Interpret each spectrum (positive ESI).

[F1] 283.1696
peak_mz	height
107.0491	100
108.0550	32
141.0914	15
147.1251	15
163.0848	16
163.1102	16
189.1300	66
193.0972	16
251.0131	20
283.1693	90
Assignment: Best ion formula, uncertain: C19H23O2+. Much of the strong signal is not assigned to this ion. RT 4.4 min.

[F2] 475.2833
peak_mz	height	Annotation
99.0774	23
135.1145	20	C5H15N2O2+
162.0228	22	C5H8NO3S+
217.1449	21	C11H21O4+
261.1134	20
279.2338	41	C18H31O2+
280.2361	20
297.2364	30	C17H33N2S+
473.2649	38
475.2828	100	C23H43N2O6S+ (precursor)
Assignment: Ion C23H43N2O6S+, likely [M+H]+ of C23H42N2O6S; structure open. Class: Carboxylic acids and derivatives. A better scan would help confirm this. (p = 0.71). RT 4.3 min.

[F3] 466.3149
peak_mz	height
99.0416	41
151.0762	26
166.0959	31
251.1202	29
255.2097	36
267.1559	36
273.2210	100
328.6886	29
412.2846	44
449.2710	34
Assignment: Ion formula C26H44NO6+; adduct and structure open. A better scan would help confirm this. RT 4.3 min.

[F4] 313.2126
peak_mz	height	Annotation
85.0294	16	C4H5O2+
129.0665	22	C5H9N2O2+
130.0502	34	C5H8NO3+
149.0639	16
155.1101	21
167.1440	29	C11H19O+
189.1126	17	C9H17O4+
257.1783	26
296.1859	23	C16H26NO4+
313.2128	100	C16H29N2O4+ (precursor)
Assignment: Best ion formula, uncertain: C16H29N2O4+. (p = 0.55). RT 4.4 min.

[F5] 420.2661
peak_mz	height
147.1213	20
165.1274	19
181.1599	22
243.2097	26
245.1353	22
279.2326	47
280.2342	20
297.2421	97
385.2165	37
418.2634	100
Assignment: Ion C21H40NO5S+, likely [M+H]+ of C21H39NO5S; structure open. The selected precursor is its M+2 isotope peak. (p = 0.77). RT 4.3 min.

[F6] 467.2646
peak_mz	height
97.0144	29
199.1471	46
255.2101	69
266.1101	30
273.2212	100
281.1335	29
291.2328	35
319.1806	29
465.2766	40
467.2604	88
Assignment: Losses from the precursor: C6H8O6 to 291.2328. RT 4.3 min.

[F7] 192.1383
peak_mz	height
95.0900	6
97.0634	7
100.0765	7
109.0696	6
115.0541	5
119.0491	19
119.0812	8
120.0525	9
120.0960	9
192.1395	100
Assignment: [M+H]+ of C12H17NO; best candidate, uncertain: DEET, CCN(CC)C(=O)c1cccc(C)c1. RT 4.2 min.

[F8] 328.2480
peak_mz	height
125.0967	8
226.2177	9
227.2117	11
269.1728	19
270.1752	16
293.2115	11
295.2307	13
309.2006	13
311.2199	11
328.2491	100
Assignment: Ion formula C18H34NO4+; adduct and structure open. A better scan would help confirm this. RT 4.4 min.

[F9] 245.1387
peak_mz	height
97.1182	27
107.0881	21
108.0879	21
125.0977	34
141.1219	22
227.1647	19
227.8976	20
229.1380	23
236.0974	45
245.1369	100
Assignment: Ion formula C12H21O5+; adduct and structure open. Possibly formed in the source. Much of the strong signal is not assigned to this ion. RT 4.3 min.

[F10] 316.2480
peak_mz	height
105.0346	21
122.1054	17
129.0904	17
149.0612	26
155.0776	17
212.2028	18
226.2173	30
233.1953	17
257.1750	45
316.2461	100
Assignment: Best ion formula, uncertain: C17H34NO4+. RT 4.2 min.

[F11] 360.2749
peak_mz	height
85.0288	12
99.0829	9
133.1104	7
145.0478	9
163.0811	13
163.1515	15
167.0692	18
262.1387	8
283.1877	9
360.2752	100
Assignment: Best ion formula, uncertain: C19H38NO5+. A better scan would help confirm this. RT 4.3 min.

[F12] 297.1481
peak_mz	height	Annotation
85.0687	6
107.0499	100	C7H7O+
108.0518	20
121.1032	5
133.0654	25	C9H9O+
195.1447	6
213.1344	5
253.1757	5
279.1400	5	C19H19O2+
297.1470	7	C19H21O3+ (precursor)
Assignment: Ion C19H21O3+, likely [M+H]+ of C19H20O3; structure open. (p = 0.84). RT 4.4 min.
Chance of each structure for C19H20O3 [M+H]+: Platyphyllenone, O=C(C=CCCc1ccc(O)cc1)CCc1ccc(O)cc1: 0.20 | none of these: 0.80

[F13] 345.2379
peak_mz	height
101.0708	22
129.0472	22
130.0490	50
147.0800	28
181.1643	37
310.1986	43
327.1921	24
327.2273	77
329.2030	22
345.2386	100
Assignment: Ion formula C17H33N2O5+; adduct and structure open. A better scan would help confirm this. RT 4.3 min.

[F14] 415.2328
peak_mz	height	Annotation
97.1007	14	C7H13+
125.0957	21	C8H13O+
126.0983	6
171.1044	10
189.1116	28	C9H17O4+
227.1255	20	C12H19O4+
228.1291	8
257.1358	6	C13H21O5+
399.2373	8
415.2310	100	C21H35O8+ (precursor)
Assignment: Best ion formula, uncertain: C21H35O8+. RT 4.3 min.

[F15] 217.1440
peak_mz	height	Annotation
97.1000	17	C7H13+
98.1078	8
107.0840	9	C8H11+
125.0967	16	C8H13O+
135.0829	9
153.0935	20
171.1008	12	C9H15O3+
189.1130	6	C9H17O4+
199.1331	19	C11H19O3+
217.1426	100	C11H21O4+ (precursor)
Assignment: Ion C11H21O4+, likely [M+H]+ of C11H20O4; structure open. (p = 0.89). RT 4.3 min.
Chance of each structure for C11H20O4 [M+H]+: azelaic acid monoethyl ester, CCOC(=O)CCCCCCCC(=O)O: 0.44 | none of these: 0.56

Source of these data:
Source: Homo sapiens
Acquired on: maXis
Preparation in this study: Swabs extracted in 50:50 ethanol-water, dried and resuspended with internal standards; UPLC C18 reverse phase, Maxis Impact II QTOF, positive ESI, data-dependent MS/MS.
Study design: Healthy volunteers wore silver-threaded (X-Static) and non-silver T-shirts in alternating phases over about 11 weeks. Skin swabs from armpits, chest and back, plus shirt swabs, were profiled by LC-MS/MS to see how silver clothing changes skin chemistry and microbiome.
Clinical group: healthy
Material: skin swab, armpit
Time: Week 11
Method: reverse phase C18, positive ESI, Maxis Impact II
Title: Lululemon clothes study
Tags: clothes, beauty
